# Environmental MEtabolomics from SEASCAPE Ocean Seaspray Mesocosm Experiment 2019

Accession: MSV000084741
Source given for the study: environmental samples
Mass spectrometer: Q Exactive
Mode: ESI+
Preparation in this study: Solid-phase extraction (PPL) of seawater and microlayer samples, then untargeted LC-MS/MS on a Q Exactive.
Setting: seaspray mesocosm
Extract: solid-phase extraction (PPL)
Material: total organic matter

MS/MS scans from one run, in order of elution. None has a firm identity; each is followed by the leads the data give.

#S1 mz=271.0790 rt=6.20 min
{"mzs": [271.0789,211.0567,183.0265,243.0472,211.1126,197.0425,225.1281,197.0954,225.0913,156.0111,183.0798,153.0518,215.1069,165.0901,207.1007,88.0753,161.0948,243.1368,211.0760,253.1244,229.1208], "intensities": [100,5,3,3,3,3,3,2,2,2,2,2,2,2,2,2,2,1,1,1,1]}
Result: C10H16NaO7+; most likely C10H16O7 as [M+Na]+. No structure assigned.

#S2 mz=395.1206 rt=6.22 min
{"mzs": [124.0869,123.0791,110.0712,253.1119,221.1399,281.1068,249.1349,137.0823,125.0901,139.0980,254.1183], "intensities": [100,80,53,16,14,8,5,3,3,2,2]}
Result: By mass alone: 124.0869 C6H10N3+, 110.0712 C5H8N3+. Commonly read as 110.0712 (histidine immonium), though other structures fit. Ranked ion formulas (unconfirmed): C17H23N4O3S2+ (score 0.48, explains 89%).

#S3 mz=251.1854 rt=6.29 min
{"mzs": [59.0490,117.0910,193.0126,191.1057,205.0993,193.0495,223.1151,205.1204,206.0262,233.1168,177.0905,163.0753,149.0238,191.0699,100.1119,163.1113,205.0843,195.1009,187.1113,234.0213,173.0955,147.0798,145.1004,149.0953,57.0328,121.0641,233.0945,223.1477], "intensities": [100,22,15,14,13,11,11,11,10,10,10,9,9,9,8,7,7,7,7,7,6,6,6,5,5,5,5,5], "ion": ["C3H7O+","C6H13O2+","","","","","","","","","","","","","","C11H15O+","","","","","","","","C10H13O+","C3H5O+","C8H9O+","",""]}
Result: [M+H]+ of C12H26O5; best candidate, uncertain: Tetrapropylene glycol, CC(O)COC(C)COC(C)COC(C)CO. Likely class: Organooxygen compounds.
Structure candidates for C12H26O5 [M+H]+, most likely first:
- Tetrapropylene glycol, CC(O)COC(C)COC(C)COC(C)CO (0.68)
- other (0.32)

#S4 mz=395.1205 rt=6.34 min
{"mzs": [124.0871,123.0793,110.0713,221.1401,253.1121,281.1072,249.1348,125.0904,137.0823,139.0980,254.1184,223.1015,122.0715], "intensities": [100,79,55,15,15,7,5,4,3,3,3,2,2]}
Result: Ranked ion formulas (unconfirmed): C17H23N4O3S2+ (score 0.53, explains 91%). The first would be C17H22N4O3S2 as [M+H]+. Under C17H23N4O3S2+: peaks explained: 281.1072 C12H17N4O2S+, 253.1121 C11H17N4OS+, 249.1348 C12H17N4O2+, 124.0871 C6H10N3+, 110.0713 C5H8N3+.

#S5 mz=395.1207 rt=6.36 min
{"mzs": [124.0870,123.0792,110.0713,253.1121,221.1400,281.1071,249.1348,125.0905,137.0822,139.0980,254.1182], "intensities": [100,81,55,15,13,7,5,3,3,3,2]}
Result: Ranked ion formulas (unconfirmed): C17H23N4O3S2+ (score 0.53, explains 92%). The first would be C17H22N4O3S2 as [M+H]+. Under C17H23N4O3S2+: fragment formulas: 281.1071 C12H17N4O2S+, 253.1121 C11H17N4OS+, 249.1348 C12H17N4O2+, 124.0870 C6H10N3+, 110.0713 C5H8N3+.

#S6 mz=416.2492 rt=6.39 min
{"mzs": [117.0545,89.0595,133.0859,416.2452,59.0490,161.0808,87.0439,103.0389,103.0753], "intensities": [100,31,20,8,7,5,4,3,3], "ion": ["C5H9O3+","C4H9O2+","C6H13O3+","C17H38NO10+ (precursor)","C3H7O+","C7H13O4+","","",""]}
Result: Likely COC(=O)COCCOCCOCCOCCOCCOCCOCCO (C17H34O10, [M+NH4]+). Likely class: Carboxylic acids and derivatives.
Structure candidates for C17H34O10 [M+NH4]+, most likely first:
- COC(=O)COCCOCCOCCOCCOCCOCCOCCO (0.70)
- O=C(O)CCOCCOCCOCCOCCOCCOCCOCCO (0.04)
- other (0.26)

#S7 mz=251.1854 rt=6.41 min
{"mzs": [59.0490,117.0910,193.0133,205.0994,205.1210,149.0234,233.1131,223.1119,191.1062,147.0808,193.0501,57.0334,191.0700,187.1115,100.1121,177.0906,163.0757,149.0959,205.0845,163.1118,135.0810,209.0961,170.1176,173.0961,223.0750,159.0802,145.1011,195.1017], "intensities": [100,19,10,7,7,6,6,6,6,5,5,5,5,4,4,4,4,4,4,3,3,3,3,3,3,3,3,3], "ion": ["C3H7O+","C6H13O2+","","","","","","","","","","C3H5O+","","","","","","","","","","","","","","","",""]}
Result: [M+H]+ of C12H26O5; best candidate, uncertain: Tetrapropylene glycol, CC(O)COC(C)COC(C)COC(C)CO. Likely class: Organooxygen compounds.
Structure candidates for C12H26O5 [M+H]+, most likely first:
- Tetrapropylene glycol, CC(O)COC(C)COC(C)COC(C)CO (0.68)
- other (0.32)

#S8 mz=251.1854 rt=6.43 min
{"mzs": [59.0489,117.0908,193.0131,205.1215,191.1059,149.0233,205.0996,100.1119,251.1821,223.1117,57.0334,177.0911,233.1138,163.0757,193.0484,145.1012,147.0805,135.0804,149.0959,191.0701,187.1112,170.1178,159.0806,206.0998,215.1072,173.0963,138.0912,159.1166], "intensities": [100,17,8,7,6,6,5,5,5,5,4,4,4,4,4,4,3,3,3,3,3,3,3,3,2,2,2,2], "ion": ["C3H7O+","C6H13O2+","","","","","","","","","C3H5O+","","","","","","","","","","","","","","","","",""]}
Result: Likely Tetrapropylene glycol, CC(O)COC(C)COC(C)COC(C)CO (C12H26O5, [M+H]+). Likely class: Organooxygen compounds.
Structure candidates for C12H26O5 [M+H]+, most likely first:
- Tetrapropylene glycol, CC(O)COC(C)COC(C)COC(C)CO (0.71)
- other (0.29)

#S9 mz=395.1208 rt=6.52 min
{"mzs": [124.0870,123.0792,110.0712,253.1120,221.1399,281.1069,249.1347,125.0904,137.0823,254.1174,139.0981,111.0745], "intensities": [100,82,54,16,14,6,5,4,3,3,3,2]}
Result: By mass alone: 124.0870 C6H10N3+, 110.0712 C5H8N3+. Commonly read as 110.0712 (histidine immonium), though other structures fit. Ranked ion formulas (unconfirmed): C17H23N4O3S2+ (score 0.40, explains 91%).

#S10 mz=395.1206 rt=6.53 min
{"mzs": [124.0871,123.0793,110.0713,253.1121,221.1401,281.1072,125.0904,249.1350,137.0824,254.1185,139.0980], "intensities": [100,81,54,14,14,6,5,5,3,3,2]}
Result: Ranked ion formulas (unconfirmed): C17H23N4O3S2+ (score 0.54, explains 90%). The first would be C17H22N4O3S2 as [M+H]+. Under C17H23N4O3S2+: fragments: 281.1072 C12H17N4O2S+, 253.1121 C11H17N4OS+, 249.1350 C12H17N4O2+, 124.0871 C6H10N3+, 110.0713 C5H8N3+.

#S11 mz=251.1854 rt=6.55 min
{"mzs": [59.0490,117.0911,149.0233,100.1119,170.1179,205.1217,193.0135,251.1827,193.0491,191.1062,135.0804,124.1124,191.0696,233.1124,177.0913,223.1138,205.0986,173.0952,57.0330,187.1115,149.0956,223.0753,99.0801,145.1006,215.1065,163.1109,83.0853,152.1062], "intensities": [100,18,13,9,8,7,6,6,6,5,4,4,4,4,4,4,3,3,3,3,3,3,3,3,3,3,3,2], "ion": ["C3H7O+","C6H13O2+","","","","","","C12H27O5+ (precursor)","","","C9H11O+","","","","","","","","","","","","","","","","",""]}
Result: [M+H]+ of C12H26O5; best candidate, uncertain: Tetrapropylene glycol, CC(O)COC(C)COC(C)COC(C)CO. Likely class: Organooxygen compounds.
Structure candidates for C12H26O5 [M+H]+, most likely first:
- Tetrapropylene glycol, CC(O)COC(C)COC(C)COC(C)CO (0.68)
- other (0.32)

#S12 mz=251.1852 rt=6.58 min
{"mzs": [59.0490,117.0910,149.0234,193.0127,191.1060,57.0333,205.1214,233.1179,193.0497,135.0804,223.1147,205.0827,191.0699,145.1015,251.1821,177.0908,205.0993,163.0749,99.0804,147.0808,206.0998,159.1169,187.1118,163.1114,149.0966,170.1175,209.0955], "intensities": [100,17,13,5,5,5,5,4,4,3,3,3,3,3,3,3,3,3,3,3,2,2,2,2,2,2,2], "ion": ["C3H7O+","C6H13O2+","","","","C3H5O+","","","","","","","","","","","","","","","","","","","","",""]}
Result: [M+H]+ of C12H26O5; best candidate, uncertain: Tetrapropylene glycol, CC(O)COC(C)COC(C)COC(C)CO. Likely class: Organooxygen compounds.
Structure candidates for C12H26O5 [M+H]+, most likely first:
- Tetrapropylene glycol, CC(O)COC(C)COC(C)COC(C)CO (0.68)
- CC(O)COC(C)COCC(C)OCC(C)O (0.03)
- 1-[2-[2-(2-hydroxypropoxy)propoxy]propoxy]propan-2-ol, CC(O)COCC(C)OCC(C)OCC(C)O (0.03)
- other (0.26)

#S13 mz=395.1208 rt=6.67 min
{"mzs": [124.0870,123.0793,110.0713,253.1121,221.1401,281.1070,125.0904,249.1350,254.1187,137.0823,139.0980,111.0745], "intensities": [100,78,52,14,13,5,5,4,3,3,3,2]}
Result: By mass alone: 124.0870 C6H10N3+, 110.0713 C5H8N3+. Commonly read as 110.0713 (histidine immonium), though other structures fit. Ranked ion formulas (unconfirmed): C17H23N4O3S2+ (score 0.30, explains 89%).

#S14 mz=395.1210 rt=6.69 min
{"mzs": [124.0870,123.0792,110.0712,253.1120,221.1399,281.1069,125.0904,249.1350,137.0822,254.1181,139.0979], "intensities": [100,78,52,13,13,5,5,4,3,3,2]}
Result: By mass alone: 124.0870 C6H10N3+, 110.0712 C5H8N3+. Commonly read as 110.0712 (histidine immonium), though other structures fit. Ranked ion formulas (unconfirmed): C17H23N4O3S2+ (score 0.12, explains 93%).

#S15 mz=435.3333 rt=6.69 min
{"mzs": [209.1650,210.1488,322.2489,226.1915,435.3331,114.0913,182.1540,100.1119,210.1676,336.2277,323.2526,211.1524,339.2754,228.1594,139.0867,227.1945,128.0706,208.1809,113.1072,96.0806,321.2654,337.2312,335.2441,127.0866,363.1980,227.1751,111.0439,417.3228], "intensities": [100,56,48,39,37,29,17,16,14,12,10,9,8,6,6,6,5,4,4,3,3,3,3,3,2,2,2,2], "ion": ["C12H21N2O+","C12H20NO2+","C18H32N3O2+","C12H24N3O+","C24H43N4O3+ (precursor)","C6H12NO+","C11H20NO+","C6H14N+","","C18H30N3O3+","","","C18H35N4O2+","C12H22NO3+","C7H11N2O+","","C6H10NO2+","C12H22N3+","","","","","","","","","",""]}
Result: C24H43N4O3+; most likely C24H42N4O3 as [M+H]+. No structure assigned.

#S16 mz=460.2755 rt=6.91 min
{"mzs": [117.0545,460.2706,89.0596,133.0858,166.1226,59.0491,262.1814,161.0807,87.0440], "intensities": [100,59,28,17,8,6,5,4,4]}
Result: Ranked ion formulas (unconfirmed): C19H42NO11+ (score 0.60, explains 93%). Under C19H42NO11+: assigned ions: 166.1226 C10H16NO+, 161.0807 C7H13O4+, 133.0858 C6H13O3+, 117.0545 C5H9O3+, 89.0596 C4H9O2+, 87.0440 C4H7O2+, 59.0491 C3H7O+.

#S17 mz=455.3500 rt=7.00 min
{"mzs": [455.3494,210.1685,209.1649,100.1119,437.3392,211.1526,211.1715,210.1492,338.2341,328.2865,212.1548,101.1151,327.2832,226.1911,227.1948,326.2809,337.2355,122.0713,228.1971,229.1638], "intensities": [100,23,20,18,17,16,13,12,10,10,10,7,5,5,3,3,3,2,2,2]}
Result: Tentative composition C24H45N4O4+. The selected precursor is its M+2 isotope peak.

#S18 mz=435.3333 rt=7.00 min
{"mzs": [210.1493,209.1651,226.1917,435.3333,182.1542,100.1120,336.2279,211.1525,128.0707,139.0868,228.1596,335.2442,337.2314,127.0867,227.1948,111.0440,140.0707,183.1578,417.3228,377.2148,83.0866,227.1753,192.1384,326.2807], "intensities": [100,98,34,31,28,26,23,12,10,10,9,6,5,4,4,4,4,4,3,3,3,3,3,2], "ion": ["C12H20NO2+","C12H21N2O+","C12H24N3O+","C24H43N4O3+ (precursor)","C11H20NO+","C6H14N+","C18H30N3O3+","","C6H10NO2+","C7H11N2O+","C12H22NO3+","C18H31N4O2+","","C6H11N2O+","","C6H7O2+","","","","","","","",""]}
Result: C24H43N4O3+; most likely C24H42N4O3 as [M+H]+. No structure assigned.

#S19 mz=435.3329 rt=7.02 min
{"mzs": [210.1494,209.1651,226.1917,435.3335,182.1542,100.1134,336.2280,210.1682,211.1525,139.0867,128.0708,228.1596,335.2446,127.0867,337.2310,111.0441,227.1951,140.0707,183.1579,417.3232,83.0867,192.1388,377.2151,227.1754,326.2800], "intensities": [100,99,34,29,29,25,22,13,13,9,9,9,6,5,4,4,4,4,3,3,3,3,3,3,2], "ion": ["C12H20NO2+","C12H21N2O+","C12H24N3O+","C24H43N4O3+ (precursor)","C11H20NO+","","C18H30N3O3+","","","C7H11N2O+","C6H10NO2+","C12H22NO3+","C18H31N4O2+","C6H11N2O+","","C6H7O2+","","","","","","","","",""]}
Result: C24H43N4O3+; most likely C24H42N4O3 as [M+H]+. No structure assigned.
